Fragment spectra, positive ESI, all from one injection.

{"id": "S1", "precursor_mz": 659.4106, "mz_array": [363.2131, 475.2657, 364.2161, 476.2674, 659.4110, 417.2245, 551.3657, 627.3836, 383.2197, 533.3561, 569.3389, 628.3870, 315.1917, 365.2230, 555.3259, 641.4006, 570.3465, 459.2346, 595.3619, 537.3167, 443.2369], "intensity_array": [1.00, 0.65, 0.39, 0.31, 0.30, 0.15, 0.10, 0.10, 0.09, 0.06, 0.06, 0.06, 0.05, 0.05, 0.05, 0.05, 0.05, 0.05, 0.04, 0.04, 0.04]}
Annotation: Tentative formulas, best first: C33H59N2O11+ (100% of fragment height). tR 11.1 min.

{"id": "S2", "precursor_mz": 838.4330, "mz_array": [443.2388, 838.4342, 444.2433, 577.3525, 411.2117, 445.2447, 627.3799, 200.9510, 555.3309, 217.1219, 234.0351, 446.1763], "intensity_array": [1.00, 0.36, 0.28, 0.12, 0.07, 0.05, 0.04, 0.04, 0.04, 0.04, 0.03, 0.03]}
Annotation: Ion formula probably C44H65NNaO13+. tR 12.6 min.
Candidates for C44H65NO13 [M+Na]+, with the chance of each: Setamycin, COC1=CC(C)=CC(C)C(O)C(C)CC(C)=CC=CC(OC)C(C(C)C(O)C(C)C2(O)CC(OC(=O)C=CC(=O)NC3=C(O)CCC3=O)C(C)C(C(C)C)O2)OC1=O, p=0.38; COC1=CC(C)=CC(C)C(O)C(C)CC(C)=CC=CC(OC)C(C(C)C(O)C(C)C(=O)CC(OC(=O)C=CC(=O)NC2=C(O)CCC2=O)C(C)C(O)C(C)C)OC1=O, p=0.05; something else, p=0.57

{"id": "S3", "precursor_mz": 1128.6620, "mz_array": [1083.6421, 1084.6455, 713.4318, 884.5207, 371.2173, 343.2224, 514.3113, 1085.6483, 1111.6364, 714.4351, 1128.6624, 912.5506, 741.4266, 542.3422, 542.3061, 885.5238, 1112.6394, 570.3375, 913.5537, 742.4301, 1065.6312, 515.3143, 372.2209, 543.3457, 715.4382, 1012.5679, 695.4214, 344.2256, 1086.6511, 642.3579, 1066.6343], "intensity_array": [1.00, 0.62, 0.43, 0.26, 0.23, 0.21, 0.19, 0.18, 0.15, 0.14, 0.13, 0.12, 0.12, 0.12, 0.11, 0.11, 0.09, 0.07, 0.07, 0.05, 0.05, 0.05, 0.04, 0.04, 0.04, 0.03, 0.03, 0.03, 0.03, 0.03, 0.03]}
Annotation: Tentatively valinomycin, CC1OC(=O)C(C(C)C)N=C(O)C(C(C)C)OC(=O)C(C(C)C)N=C(O)C(C)OC(=O)C(C(C)C)N=C(O)C(C(C)C)OC(=O)C(C(C)C)N=C(O)C(C)OC(=O)C(C(C)C)N=C(O)C(C(C)C)OC(=O)C(C(C)C)N=C1O (C54H90N6O18, [M+NH4]+). Likely class: Carboxylic acids and derivatives. tR 13.0 min.
Annotated peaks: 1083.6421 = C53H91N6O17+ (loss of CH3NO); 1084.6455 = C52H90N7O17+ (loss of C2H4O); 1111.6364 = C54H91N6O18+ (loss of NH3); 1112.6394 = C53H90N7O18+ (loss of CH4); 1128.6624 = precursor
Candidates for C54H90N6O18 [M+NH4]+, with the chance of each: valinomycin, CC1OC(=O)C(C(C)C)N=C(O)C(C(C)C)OC(=O)C(C(C)C)N=C(O)C(C)OC(=O)C(C(C)C)N=C(O)C(C(C)C)OC(=O)C(C(C)C)N=C(O)C(C)OC(=O)C(C(C)C)N=C(O)C(C(C)C)OC(=O)C(C(C)C)N=C1O, p=0.57; CC1OC(=O)C(C(C)C)NC(=O)C(C(C)C)NC(=O)C(C(C)C)OC(=O)C(C)OC(=O)C(C(C)C)NC(=O)C(C(C)C)OC(=O)C(C(C)C)NC(=O)C(C)OC(=O)C(C(C)C)NC(=O)C(C(C)C)OC(=O)C(C(C)C)NC1=O, p=0.38; something else, p=0.05

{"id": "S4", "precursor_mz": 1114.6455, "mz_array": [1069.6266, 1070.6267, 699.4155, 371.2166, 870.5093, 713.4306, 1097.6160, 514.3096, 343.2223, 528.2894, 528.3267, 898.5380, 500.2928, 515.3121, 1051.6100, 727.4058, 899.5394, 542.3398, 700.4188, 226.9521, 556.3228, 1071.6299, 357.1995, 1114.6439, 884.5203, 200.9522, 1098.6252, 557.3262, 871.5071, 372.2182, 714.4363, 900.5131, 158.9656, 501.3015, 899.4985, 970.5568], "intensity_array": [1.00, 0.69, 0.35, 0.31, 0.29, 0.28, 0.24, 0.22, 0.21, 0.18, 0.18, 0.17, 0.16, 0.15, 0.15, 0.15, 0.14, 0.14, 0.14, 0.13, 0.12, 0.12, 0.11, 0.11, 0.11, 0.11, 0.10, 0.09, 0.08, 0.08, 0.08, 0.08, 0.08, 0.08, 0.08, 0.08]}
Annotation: Ion formula probably C53H92N7O18+. tR 12.9 min.
Annotated peaks: 200.9522 = C2HO11+; 1069.6266 = C52H89N6O17+ (loss of CH3NO); 1098.6252 = C52H88N7O18+ (loss of CH4); 1114.6439 = precursor
Candidates for C53H88N6O18 [M+NH4]+, with the chance of each: Streptodepsipeptide P11A, CCC1OC(=O)C(C(C)C)NC(=O)C(C)OC(=O)C(C(C)C)NC(=O)C(C(C)C)OC(=O)C(C(C)C)NC(=O)C(C)OC(=O)C(C(C)C)NC(=O)C(C(C)C)OC(=O)C(C(C)C)NC(=O)C(C)OC(=O)C(C(C)C)NC1=O, p=0.40; something else, p=0.60

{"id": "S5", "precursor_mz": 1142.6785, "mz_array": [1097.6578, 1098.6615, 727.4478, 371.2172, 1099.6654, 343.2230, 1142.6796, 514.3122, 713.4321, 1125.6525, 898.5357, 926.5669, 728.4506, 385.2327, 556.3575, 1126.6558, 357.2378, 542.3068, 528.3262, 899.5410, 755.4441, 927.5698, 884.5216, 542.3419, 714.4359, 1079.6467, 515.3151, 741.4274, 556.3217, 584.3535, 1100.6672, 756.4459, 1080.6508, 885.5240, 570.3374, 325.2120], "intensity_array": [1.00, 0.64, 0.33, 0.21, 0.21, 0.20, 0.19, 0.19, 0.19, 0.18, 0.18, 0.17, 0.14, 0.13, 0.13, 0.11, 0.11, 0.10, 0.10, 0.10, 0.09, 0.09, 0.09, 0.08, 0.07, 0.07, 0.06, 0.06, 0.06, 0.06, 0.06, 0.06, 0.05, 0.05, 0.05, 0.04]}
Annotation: C55H96N7O18+; most likely C55H92N6O18 as [M+NH4]+. No structure assigned. Likely class: Peptidomimetics. tR 13.2 min.
Annotated peaks: 1080.6508 = C53H90N7O16+ (loss of C2H6O2); 1097.6578 = C54H93N6O17+ (loss of CH3NO); 1098.6615 = C53H92N7O17+ (loss of C2H4O); 1125.6525 = C55H93N6O18+ (loss of NH3); 1126.6558 = C54H92N7O18+ (loss of CH4); 1142.6796 = precursor
Candidates for C55H92N6O18 [M+NH4]+, with the chance of each: Streptodepsipeptide SV21, CCC(C)C1OC(=O)C(C(C)C)NC(=O)C(C)OC(=O)C(C(C)C)NC(=O)C(C(C)C)OC(=O)C(C(C)C)NC(=O)C(C)OC(=O)C(C(C)C)NC(=O)C(C(C)C)OC(=O)C(C(C)C)NC(=O)C(C)OC(=O)C(C(C)C)NC1=O, p=0.09; CC(C)CC1OC(=O)C(C(C)C)NC(=O)C(C)OC(=O)C(C(C)C)NC(=O)C(C(C)C)OC(=O)C(C(C)C)NC(=O)C(C)OC(=O)C(C(C)C)NC(=O)C(C(C)C)OC(=O)C(C(C)C)NC(=O)C(C)OC(=O)C(C(C)C)NC1=O (in silico), p=0.08; something else, p=0.83

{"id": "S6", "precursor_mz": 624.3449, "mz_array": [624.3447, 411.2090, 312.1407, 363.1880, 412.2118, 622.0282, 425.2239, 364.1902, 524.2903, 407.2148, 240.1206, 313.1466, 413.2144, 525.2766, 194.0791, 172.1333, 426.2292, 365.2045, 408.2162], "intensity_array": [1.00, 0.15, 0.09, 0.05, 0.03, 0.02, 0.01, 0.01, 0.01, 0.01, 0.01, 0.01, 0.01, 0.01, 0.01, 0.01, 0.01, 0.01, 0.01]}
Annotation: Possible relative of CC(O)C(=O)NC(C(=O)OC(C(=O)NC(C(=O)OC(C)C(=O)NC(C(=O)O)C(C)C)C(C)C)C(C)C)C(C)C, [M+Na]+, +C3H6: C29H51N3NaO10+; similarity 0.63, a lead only. tR 10.4 min.

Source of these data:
Sample origin: Streptomyces
Mass spectrometer: Bruker maXis ESI Quadrupole TOF
Material: agar culture extract
Medium: YPM agar
Extract: methanol, solid phase extraction
Repository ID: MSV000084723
